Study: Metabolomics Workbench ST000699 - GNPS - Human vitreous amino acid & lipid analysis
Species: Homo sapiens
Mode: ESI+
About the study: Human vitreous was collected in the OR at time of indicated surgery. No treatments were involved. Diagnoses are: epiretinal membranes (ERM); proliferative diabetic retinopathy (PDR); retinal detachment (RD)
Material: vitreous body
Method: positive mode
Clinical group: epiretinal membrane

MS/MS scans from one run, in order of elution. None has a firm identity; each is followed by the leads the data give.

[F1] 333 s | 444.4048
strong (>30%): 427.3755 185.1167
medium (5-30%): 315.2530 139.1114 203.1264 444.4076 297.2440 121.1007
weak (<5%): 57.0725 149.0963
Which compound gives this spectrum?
The ion is C26H54NO4+. This ion alone may not settle the call.
Peak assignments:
- 444.4076 C26H54NO4+ precursor
- 315.2530 C18H35O4+
- 185.1167 C10H17O3+
- 139.1114 C9H15O+
- 121.1007 C9H13+

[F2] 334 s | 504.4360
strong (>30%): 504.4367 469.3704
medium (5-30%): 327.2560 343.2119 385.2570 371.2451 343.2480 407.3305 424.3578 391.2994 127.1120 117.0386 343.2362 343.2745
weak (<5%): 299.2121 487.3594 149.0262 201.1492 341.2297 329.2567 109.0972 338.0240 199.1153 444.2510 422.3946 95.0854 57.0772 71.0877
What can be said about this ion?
Best ion formula, uncertain: C30H59NNaO3+. This ion alone may not settle the call.

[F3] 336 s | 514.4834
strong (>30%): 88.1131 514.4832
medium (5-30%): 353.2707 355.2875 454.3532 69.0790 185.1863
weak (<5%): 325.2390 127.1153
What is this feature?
Tentative formulas, best first: C31H64NO4+, score 0.25. Small ions: 88.1131 C5H14N+.

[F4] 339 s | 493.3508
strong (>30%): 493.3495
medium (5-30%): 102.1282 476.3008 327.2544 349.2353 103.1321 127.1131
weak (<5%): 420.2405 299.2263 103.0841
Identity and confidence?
The ion is C27H50NaO6+.

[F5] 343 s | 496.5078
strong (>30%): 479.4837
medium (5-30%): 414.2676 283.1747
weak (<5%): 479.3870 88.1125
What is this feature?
Tentative formulas, best first: C32H66NO2+, score 0.68. Losses from the precursor: NH3 to 479.4837.

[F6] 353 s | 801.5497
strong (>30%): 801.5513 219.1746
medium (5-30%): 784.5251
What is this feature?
[M+NH4]+ of C48H69N3O6; best candidate, uncertain: Irganox 3114, CC(C)(C)c1cc(Cn2c(=O)n(Cc3cc(C(C)(C)C)c(O)c(C(C)(C)C)c3)c(=O)n(Cc3cc(C(C)(C)C)c(O)c(C(C)(C)C)c3)c2=O)cc(C(C)(C)C)c1O. Likely class: Benzene and substituted derivatives.
Candidates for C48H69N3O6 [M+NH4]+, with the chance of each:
- Irganox 3114, CC(C)(C)c1cc(Cn2c(=O)n(Cc3cc(C(C)(C)C)c(O)c(C(C)(C)C)c3)c(=O)n(Cc3cc(C(C)(C)C)c(O)c(C(C)(C)C)c3)c2=O)cc(C(C)(C)C)c1O 0.65
- something else 0.35
Peak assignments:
- 801.5513 C48H73N4O6+ precursor
- 784.5251 C48H70N3O6+ (NH3 lost)
- 219.1746 C15H23O+

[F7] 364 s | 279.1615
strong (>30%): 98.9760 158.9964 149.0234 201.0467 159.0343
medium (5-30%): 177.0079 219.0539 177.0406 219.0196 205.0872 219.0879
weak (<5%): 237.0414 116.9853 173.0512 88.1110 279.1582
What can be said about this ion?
Reads as calcium adduct ion (CaC10H27N2O4+).

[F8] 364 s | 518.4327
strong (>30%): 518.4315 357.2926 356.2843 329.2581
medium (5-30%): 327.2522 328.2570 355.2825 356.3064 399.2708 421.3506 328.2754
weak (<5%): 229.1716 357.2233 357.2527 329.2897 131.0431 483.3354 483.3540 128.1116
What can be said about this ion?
Best ion formula, uncertain: C29H58NO6+. The selected precursor is its M+2 isotope peak.

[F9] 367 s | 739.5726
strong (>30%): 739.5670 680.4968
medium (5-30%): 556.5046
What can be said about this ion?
Tentative formulas, best first: C40H81N2NaO6P+, score 0.11.

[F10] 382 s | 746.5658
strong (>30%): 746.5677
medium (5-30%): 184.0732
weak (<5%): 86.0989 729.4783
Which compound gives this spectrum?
Ion C41H81NO8P+, likely [M+H]+ of C41H80NO8P; structure open.
Peak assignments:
- 746.5677 C41H81NO8P+ precursor
- 184.0732 C5H15NO4P+

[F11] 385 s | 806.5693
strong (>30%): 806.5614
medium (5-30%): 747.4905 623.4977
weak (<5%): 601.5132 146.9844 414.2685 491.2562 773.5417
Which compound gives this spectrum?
Likely the lipid PC 36:3 (C44H82NO8P, [M+Na]+).
Peak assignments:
- 806.5614 C44H82NNaO8P+ precursor
- 747.4905 C41H73NaO8P+ (C3H9N lost)
- 491.2562 C25H41NaO6P+
- 146.9844 C4H4O4P+

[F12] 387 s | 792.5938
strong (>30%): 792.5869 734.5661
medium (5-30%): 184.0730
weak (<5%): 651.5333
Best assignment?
Ion C46H83NO7P+, likely [M+H]+ of C46H82NO7P; structure open. Likely class: Glycerophospholipids.
Peak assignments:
- 792.5869 C46H83NO7P+ precursor
- 734.5661 C44H79O6P+•
- 184.0730 C5H15NO4P+

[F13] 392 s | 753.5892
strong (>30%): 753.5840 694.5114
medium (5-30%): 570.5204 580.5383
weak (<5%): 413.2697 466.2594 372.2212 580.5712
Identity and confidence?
Ion C41H83N2NaO6P+, likely [M+Na]+ of C41H83N2O6P; structure open.
Peak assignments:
- 753.5840 C41H83N2NaO6P+ precursor
- 694.5114 C38H74NNaO6P+ (C3H9N lost)

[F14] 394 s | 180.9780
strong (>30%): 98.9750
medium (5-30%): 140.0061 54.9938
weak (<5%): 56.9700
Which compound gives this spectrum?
Likely inorganic or metal-containing ion.

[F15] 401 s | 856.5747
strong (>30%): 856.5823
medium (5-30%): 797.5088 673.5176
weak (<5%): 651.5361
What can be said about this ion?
Ion C48H84NNaO8P+, likely [M+Na]+ of C48H84NO8P; structure open. Likely class: Glycerophospholipids.
Peak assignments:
- 856.5823 C48H84NNaO8P+ precursor
- 797.5088 C45H75NaO8P+ (C3H9N lost)

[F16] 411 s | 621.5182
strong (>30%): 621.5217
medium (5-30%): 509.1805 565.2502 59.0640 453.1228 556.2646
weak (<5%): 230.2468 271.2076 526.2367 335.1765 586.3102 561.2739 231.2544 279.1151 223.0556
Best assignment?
Best ion formula, uncertain: C37H69N2O5+. This ion alone may not settle the call.

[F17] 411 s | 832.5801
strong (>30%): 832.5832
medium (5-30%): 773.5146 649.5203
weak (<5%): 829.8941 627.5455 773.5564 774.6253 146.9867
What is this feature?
Ion C46H84NNaO8P+, likely [M+Na]+ of C46H84NO8P; structure open.
Peak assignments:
- 832.5832 C46H84NNaO8P+ precursor
- 773.5146 C43H75NaO8P+ (C3H9N lost)

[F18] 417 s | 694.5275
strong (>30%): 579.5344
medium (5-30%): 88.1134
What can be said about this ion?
Tentative formulas, best first: C37H78NO6P2+, score 0.09.

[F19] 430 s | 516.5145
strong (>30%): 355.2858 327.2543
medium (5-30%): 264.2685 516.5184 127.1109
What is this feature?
The ion is C35H66NO+. This ion alone may not settle the call. Much of the strong signal is not assigned to this ion.
